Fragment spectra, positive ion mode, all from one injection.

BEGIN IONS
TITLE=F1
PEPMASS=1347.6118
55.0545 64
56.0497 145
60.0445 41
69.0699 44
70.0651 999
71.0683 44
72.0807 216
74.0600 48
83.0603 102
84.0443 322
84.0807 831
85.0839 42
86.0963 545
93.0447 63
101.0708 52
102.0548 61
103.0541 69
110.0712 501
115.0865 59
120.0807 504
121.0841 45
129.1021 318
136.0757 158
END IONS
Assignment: Low-mass fragments fit 86.0963 C5H12N+, 84.0807 C5H10N+, 70.0651 C4H8N+. Commonly read as 86.0963 (leucine or isoleucine immonium), 84.0807 (lysine or pipecolate immonium), 70.0651 (proline immonium), though other structures fit. No formula scored well. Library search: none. Elutes at 303 s.

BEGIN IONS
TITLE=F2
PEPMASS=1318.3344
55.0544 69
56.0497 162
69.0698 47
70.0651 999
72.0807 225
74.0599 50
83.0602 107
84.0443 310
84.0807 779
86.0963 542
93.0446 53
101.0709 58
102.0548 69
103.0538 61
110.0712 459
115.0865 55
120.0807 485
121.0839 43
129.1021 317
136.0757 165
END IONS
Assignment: Low-mass fragments fit 86.0963 C5H12N+, 84.0807 C5H10N+, 70.0651 C4H8N+. Commonly read as 86.0963 (leucine or isoleucine immonium), 84.0807 (lysine or pipecolate immonium), 70.0651 (proline immonium), though other structures fit. No formula scored well. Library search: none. Elutes at 303 s.

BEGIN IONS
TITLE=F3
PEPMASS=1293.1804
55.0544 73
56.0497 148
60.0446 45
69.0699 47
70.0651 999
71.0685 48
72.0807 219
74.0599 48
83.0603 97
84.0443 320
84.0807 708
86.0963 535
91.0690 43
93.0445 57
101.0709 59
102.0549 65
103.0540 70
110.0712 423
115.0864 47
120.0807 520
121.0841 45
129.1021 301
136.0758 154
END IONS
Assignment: Low-mass fragments fit 86.0963 C5H12N+, 84.0807 C5H10N+, 70.0651 C4H8N+. Commonly read as 86.0963 (leucine or isoleucine immonium), 84.0807 (lysine or pipecolate immonium), 70.0651 (proline immonium), though other structures fit. No formula scored well. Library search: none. Elutes at 304 s.

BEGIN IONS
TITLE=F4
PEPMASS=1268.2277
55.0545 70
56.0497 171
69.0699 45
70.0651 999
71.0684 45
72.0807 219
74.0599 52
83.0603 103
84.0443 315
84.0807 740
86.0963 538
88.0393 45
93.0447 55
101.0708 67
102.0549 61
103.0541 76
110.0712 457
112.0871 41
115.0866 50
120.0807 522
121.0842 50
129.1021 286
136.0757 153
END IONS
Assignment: Low-mass fragments fit 86.0963 C5H12N+, 84.0807 C5H10N+, 70.0651 C4H8N+. Commonly read as 86.0963 (leucine or isoleucine immonium), 84.0807 (lysine or pipecolate immonium), 70.0651 (proline immonium), though other structures fit. No formula scored well. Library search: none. Elutes at 304 s.

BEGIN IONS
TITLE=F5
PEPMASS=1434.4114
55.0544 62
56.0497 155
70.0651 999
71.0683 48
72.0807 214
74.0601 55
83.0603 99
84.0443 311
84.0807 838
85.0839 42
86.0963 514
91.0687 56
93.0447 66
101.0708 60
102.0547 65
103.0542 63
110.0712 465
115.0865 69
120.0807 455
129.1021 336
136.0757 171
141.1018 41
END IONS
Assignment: Low-mass fragments fit 86.0963 C5H12N+, 84.0807 C5H10N+, 70.0651 C4H8N+. Commonly read as 86.0963 (leucine or isoleucine immonium), 84.0807 (lysine or pipecolate immonium), 70.0651 (proline immonium), though other structures fit. No formula scored well. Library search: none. Elutes at 304 s.

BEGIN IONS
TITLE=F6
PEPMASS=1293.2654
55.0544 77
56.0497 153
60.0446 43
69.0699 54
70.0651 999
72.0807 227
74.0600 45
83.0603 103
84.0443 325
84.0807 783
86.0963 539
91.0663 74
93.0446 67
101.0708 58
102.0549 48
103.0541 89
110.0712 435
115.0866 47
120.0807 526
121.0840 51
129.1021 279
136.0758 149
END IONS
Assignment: Low-mass fragments fit 86.0963 C5H12N+, 84.0807 C5H10N+, 70.0651 C4H8N+. Commonly read as 86.0963 (leucine or isoleucine immonium), 84.0807 (lysine or pipecolate immonium), 70.0651 (proline immonium), though other structures fit. No formula scored well. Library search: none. Elutes at 304 s.

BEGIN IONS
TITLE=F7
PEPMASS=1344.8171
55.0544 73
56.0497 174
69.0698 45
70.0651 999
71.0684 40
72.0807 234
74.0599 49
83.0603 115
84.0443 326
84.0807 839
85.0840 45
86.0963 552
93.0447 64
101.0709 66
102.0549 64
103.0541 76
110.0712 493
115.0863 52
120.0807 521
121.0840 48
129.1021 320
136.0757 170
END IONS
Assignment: Low-mass fragments fit 86.0963 C5H12N+, 84.0807 C5H10N+, 70.0651 C4H8N+. Commonly read as 86.0963 (leucine or isoleucine immonium), 84.0807 (lysine or pipecolate immonium), 70.0651 (proline immonium), though other structures fit. No formula scored well. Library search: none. Elutes at 305 s.

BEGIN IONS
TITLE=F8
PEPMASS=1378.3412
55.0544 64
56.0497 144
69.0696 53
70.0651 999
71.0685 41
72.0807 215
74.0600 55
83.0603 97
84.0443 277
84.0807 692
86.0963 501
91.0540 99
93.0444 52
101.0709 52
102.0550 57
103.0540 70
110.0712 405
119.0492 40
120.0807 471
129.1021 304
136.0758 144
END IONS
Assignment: Low-mass fragments fit 86.0963 C5H12N+, 84.0807 C5H10N+, 70.0651 C4H8N+. Commonly read as 86.0963 (leucine or isoleucine immonium), 84.0807 (lysine or pipecolate immonium), 70.0651 (proline immonium), though other structures fit. No formula scored well. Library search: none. Elutes at 305 s.

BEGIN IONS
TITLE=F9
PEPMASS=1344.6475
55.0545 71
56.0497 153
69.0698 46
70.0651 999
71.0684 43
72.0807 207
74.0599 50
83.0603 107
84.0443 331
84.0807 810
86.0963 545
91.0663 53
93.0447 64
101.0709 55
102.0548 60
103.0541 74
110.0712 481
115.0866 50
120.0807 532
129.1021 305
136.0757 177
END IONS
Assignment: Low-mass fragments fit 86.0963 C5H12N+, 84.0807 C5H10N+, 70.0651 C4H8N+. Commonly read as 86.0963 (leucine or isoleucine immonium), 84.0807 (lysine or pipecolate immonium), 70.0651 (proline immonium), though other structures fit. No formula scored well. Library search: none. Elutes at 305 s.

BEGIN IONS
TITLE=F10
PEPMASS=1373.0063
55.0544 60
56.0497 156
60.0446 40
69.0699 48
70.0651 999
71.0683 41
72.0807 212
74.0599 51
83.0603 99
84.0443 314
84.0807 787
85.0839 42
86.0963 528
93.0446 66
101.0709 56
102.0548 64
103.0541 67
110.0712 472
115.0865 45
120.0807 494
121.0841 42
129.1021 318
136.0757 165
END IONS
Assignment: Low-mass fragments fit 86.0963 C5H12N+, 84.0807 C5H10N+, 70.0651 C4H8N+. Commonly read as 86.0963 (leucine or isoleucine immonium), 84.0807 (lysine or pipecolate immonium), 70.0651 (proline immonium), though other structures fit. No formula scored well. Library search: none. Elutes at 305 s.

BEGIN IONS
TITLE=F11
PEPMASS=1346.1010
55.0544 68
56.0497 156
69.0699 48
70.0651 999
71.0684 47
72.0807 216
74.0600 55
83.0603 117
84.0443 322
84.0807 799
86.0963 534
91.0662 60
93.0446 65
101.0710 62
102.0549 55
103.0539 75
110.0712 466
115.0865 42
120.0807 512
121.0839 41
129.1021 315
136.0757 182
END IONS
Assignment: Low-mass fragments fit 86.0963 C5H12N+, 84.0807 C5H10N+, 70.0651 C4H8N+. Commonly read as 86.0963 (leucine or isoleucine immonium), 84.0807 (lysine or pipecolate immonium), 70.0651 (proline immonium), though other structures fit. No formula scored well. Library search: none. Elutes at 306 s.

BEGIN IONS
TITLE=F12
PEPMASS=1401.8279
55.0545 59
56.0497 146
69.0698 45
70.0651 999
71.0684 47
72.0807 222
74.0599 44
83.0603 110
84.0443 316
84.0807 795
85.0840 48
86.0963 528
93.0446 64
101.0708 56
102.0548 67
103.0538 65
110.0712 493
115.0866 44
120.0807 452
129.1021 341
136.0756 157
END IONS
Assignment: Low-mass fragments fit 86.0963 C5H12N+, 84.0807 C5H10N+, 70.0651 C4H8N+. Commonly read as 86.0963 (leucine or isoleucine immonium), 84.0807 (lysine or pipecolate immonium), 70.0651 (proline immonium), though other structures fit. No formula scored well. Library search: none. Elutes at 306 s.

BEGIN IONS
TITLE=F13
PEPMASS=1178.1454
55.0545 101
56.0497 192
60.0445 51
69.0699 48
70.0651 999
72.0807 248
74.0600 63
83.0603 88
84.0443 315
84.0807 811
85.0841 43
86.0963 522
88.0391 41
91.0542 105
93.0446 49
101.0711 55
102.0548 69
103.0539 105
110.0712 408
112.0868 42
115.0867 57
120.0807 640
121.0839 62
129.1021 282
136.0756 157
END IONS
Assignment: Low-mass fragments fit 120.0807 C8H10N+, 84.0807 C5H10N+, 70.0651 C4H8N+. Commonly read as 120.0807 (phenylalanine immonium), 84.0807 (lysine or pipecolate immonium), 70.0651 (proline immonium), though other structures fit. No formula scored well. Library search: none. Elutes at 306 s.

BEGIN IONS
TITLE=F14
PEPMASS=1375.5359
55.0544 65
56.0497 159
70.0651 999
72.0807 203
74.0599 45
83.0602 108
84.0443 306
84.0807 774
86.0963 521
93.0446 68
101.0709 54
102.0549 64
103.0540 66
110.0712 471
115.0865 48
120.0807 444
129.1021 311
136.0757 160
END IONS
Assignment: Low-mass fragments fit 86.0963 C5H12N+, 84.0807 C5H10N+, 70.0651 C4H8N+. Commonly read as 86.0963 (leucine or isoleucine immonium), 84.0807 (lysine or pipecolate immonium), 70.0651 (proline immonium), though other structures fit. No formula scored well. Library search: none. Elutes at 307 s.

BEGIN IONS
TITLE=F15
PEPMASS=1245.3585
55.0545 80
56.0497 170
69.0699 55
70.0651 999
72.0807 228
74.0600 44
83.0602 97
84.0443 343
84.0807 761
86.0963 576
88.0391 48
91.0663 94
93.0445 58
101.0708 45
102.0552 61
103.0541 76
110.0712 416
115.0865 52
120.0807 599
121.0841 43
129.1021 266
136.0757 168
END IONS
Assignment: Low-mass fragments fit 120.0807 C8H10N+, 84.0807 C5H10N+, 70.0651 C4H8N+. Commonly read as 120.0807 (phenylalanine immonium), 84.0807 (lysine or pipecolate immonium), 70.0651 (proline immonium), though other structures fit. No formula scored well. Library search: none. Elutes at 307 s.

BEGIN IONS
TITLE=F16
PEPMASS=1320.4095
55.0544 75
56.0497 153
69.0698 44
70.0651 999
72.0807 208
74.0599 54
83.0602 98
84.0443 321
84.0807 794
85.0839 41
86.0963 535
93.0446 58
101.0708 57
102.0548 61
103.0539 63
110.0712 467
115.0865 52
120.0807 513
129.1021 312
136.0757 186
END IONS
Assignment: Low-mass fragments fit 86.0963 C5H12N+, 84.0807 C5H10N+, 70.0651 C4H8N+. Commonly read as 86.0963 (leucine or isoleucine immonium), 84.0807 (lysine or pipecolate immonium), 70.0651 (proline immonium), though other structures fit. No formula scored well. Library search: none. Elutes at 308 s.

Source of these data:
Organism: Mus musculus
Instrument: Q Exactive
Preparation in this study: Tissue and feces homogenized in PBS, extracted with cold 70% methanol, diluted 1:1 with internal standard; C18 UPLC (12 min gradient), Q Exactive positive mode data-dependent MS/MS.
Extract: 70% methanol
Material: blood serum
Dataset: BAAT knockout mouse metabolome
MassIVE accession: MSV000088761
